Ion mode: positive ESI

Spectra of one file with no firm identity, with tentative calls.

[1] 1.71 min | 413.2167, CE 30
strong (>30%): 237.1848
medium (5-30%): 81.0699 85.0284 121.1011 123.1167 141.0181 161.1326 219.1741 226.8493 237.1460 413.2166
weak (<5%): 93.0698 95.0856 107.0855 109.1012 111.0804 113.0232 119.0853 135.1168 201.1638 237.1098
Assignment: Likely formula C21H32O8 ([M+H]+, ion C21H33O8+).
Peaks: m/z 413.2166 C21H33O8+ precursor | m/z 237.1848 C15H25O2+ | m/z 219.1741 C15H23O+ | m/z 161.1326 C12H17+ | m/z 141.0181 C6H5O4+ | m/z 135.1168 C10H15+ | m/z 123.1167 C9H15+ | m/z 121.1011 C9H13+ | m/z 111.0804 C7H11O+ | m/z 95.0856 C7H11+ | m/z 85.0284 C4H5O2+ | m/z 81.0699 C6H9+

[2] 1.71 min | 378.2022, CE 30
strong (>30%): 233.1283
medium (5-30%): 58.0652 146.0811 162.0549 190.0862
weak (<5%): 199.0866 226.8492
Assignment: Candidate ion formulas, none certain: C19H28N3O5+ (76% of fragment height). The first would be C19H27N3O5 as [M+H]+. Assuming C19H28N3O5+: main product ions: 233.1283 C13H17N2O2+, 199.0866 C12H11N2O+, 190.0862 C11H12NO2+, 162.0549 C9H8NO2+, 146.0811 C6H12NO3+, 58.0652 C3H8N+. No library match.

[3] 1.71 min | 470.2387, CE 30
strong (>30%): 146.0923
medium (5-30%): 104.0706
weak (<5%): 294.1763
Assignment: Low-mass fragments fit 146.0923 C5H12N3O2+, 104.0706 C4H10NO2+. No formula scored well. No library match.

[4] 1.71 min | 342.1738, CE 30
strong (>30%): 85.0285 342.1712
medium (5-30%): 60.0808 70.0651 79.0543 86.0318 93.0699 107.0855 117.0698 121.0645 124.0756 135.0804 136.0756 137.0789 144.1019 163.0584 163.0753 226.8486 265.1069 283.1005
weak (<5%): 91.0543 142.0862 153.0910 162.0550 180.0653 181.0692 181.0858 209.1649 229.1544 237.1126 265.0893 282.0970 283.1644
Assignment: Losses from the precursor: C3H9N to 283.1005. Low-mass fragments fit 144.1019 C7H14NO2+, 136.0756 C8H10NO+, 135.0804 C9H11O+, 124.0756 C7H10NO+, 121.0645 C8H9O+, 117.0698 C9H9+, 107.0855 C8H11+, 93.0699 C7H9+, 85.0285 C4H5O2+, 79.0543 C6H7+, 70.0651 C4H8N+, 60.0808 C3H10N+. Often a marker: 136.0756 (tyrosine immonium), 85.0285 (the acylcarnitine marker); isomers are possible. Candidate ion formulas, none certain: C17H28NO4S+ (79% of fragment height). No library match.

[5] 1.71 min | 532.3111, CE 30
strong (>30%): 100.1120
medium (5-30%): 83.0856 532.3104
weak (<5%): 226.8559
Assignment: Low-mass fragments fit 100.1120 C6H14N+, 83.0856 C6H11+. Candidate ion formulas, none certain: C26H46NO10+ (80% of fragment height). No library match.

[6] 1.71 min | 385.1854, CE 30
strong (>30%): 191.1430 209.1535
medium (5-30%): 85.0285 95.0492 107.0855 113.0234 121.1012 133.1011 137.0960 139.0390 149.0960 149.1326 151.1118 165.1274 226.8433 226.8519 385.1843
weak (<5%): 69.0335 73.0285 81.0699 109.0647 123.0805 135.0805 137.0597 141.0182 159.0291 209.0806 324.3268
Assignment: Likely formula C19H28O8 ([M+H]+, ion C19H29O8+).
Peaks: m/z 385.1843 C19H29O8+ precursor | m/z 209.1535 C13H21O2+ | m/z 191.1430 C13H19O+ | m/z 165.1274 C11H17O+ | m/z 159.0291 C6H7O5+ | m/z 151.1118 C10H15O+ | m/z 149.1326 C11H17+ | m/z 149.0960 C10H13O+ | m/z 141.0182 C6H5O4+ | m/z 139.0390 C7H7O3+ | m/z 137.0960 C9H13O+ | m/z 133.1011 C10H13+ | m/z 121.1012 C9H13+ | m/z 113.0234 C5H5O3+ | m/z 107.0855 C8H11+ | m/z 95.0492 C6H7O+ | m/z 85.0285 C4H5O2+ | m/z 73.0285 C3H5O2+

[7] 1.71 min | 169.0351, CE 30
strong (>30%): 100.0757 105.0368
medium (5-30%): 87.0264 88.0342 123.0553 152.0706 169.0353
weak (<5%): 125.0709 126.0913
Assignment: No formula scored well. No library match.

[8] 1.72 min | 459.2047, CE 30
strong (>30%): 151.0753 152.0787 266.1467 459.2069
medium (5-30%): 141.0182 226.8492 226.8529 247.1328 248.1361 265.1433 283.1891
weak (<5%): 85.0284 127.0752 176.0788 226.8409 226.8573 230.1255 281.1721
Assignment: Ion formula C21H32NO10+; adduct and structure open. What was isolated is the M+1 isotope of that ion.

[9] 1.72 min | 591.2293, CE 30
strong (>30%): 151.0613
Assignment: Low-mass fragments fit 151.0613 C6H7N4O+. Candidate ion formulas, none certain: C27H35N4O11+ (84% of fragment height). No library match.

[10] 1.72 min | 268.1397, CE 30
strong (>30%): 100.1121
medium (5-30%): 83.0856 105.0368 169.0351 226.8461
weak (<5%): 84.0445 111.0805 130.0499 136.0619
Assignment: Low-mass fragments fit 100.1121 C6H14N+. Candidate ion formulas, none certain: C11H26NO2S2+ (81% of fragment height). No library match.

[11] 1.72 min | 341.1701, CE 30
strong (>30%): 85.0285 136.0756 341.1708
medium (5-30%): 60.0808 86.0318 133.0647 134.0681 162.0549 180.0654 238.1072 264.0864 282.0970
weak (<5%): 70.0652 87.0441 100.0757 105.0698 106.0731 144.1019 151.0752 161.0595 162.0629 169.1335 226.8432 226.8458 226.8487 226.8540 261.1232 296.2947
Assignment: Losses from the precursor: C3H9N to 282.0970. Low-mass fragments fit 169.1335 C9H17N2O+, 144.1019 C7H14NO2+, 136.0756 C8H10NO+, 105.0698 C8H9+, 100.0757 C5H10NO+, 87.0441 C4H7O2+, 85.0285 C4H5O2+, 60.0808 C3H10N+. Often a marker: 136.0756 (tyrosine immonium), 85.0285 (the acylcarnitine marker); isomers are possible. Candidate ion formulas, none certain: C16H25N2O6+ (80% of fragment height). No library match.

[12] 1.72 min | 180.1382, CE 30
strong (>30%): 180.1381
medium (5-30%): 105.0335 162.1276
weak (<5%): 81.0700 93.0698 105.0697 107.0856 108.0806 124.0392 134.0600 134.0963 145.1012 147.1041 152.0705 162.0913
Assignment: Ion formula C11H18NO+; adduct and structure open.
Peaks: m/z 180.1381 C11H18NO+ precursor | m/z 162.1276 C11H16N+ | m/z 147.1041 C10H13N+• | m/z 145.1012 C11H13+ | m/z 134.0963 C9H12N+ | m/z 108.0806 C7H10N+ | m/z 107.0856 C8H11+ | m/z 105.0697 C8H9+ | m/z 93.0698 C7H9+ | m/z 81.0700 C6H9+

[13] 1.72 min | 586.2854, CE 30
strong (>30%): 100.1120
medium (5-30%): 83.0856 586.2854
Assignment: Low-mass fragments fit 100.1120 C6H14N+, 83.0856 C6H11+. Candidate ion formulas, none certain: C28H44NO12+ (79% of fragment height). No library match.

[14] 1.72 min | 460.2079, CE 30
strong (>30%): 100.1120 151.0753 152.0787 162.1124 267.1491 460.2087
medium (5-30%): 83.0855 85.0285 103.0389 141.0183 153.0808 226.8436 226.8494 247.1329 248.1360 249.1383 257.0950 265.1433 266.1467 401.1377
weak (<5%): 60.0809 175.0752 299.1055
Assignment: Low-mass fragments fit 162.1124 C7H16NO3+, 151.0753 C9H11O2+, 141.0183 C6H5O4+, 103.0389 C4H7O3+, 100.1120 C6H14N+, 85.0285 C4H5O2+, 83.0855 C6H11+. Candidate ion formulas, none certain: C23H30N3O7+ (80% of fragment height). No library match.

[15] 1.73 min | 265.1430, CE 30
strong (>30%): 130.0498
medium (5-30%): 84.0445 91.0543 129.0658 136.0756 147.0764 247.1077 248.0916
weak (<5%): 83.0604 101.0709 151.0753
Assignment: Low-mass fragments fit 129.0658 C5H9N2O2+, 91.0543 C7H7+, 84.0445 C4H6NO+. Often a marker: 91.0543 (benzyl or tropylium), 84.0445 (glutamate or glutamine fragment); isomers are possible. No formula scored well. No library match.

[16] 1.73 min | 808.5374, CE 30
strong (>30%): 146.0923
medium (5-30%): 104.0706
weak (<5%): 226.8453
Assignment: Low-mass fragments fit 146.0923 C5H12N3O2+, 104.0706 C4H10NO2+. No formula scored well. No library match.
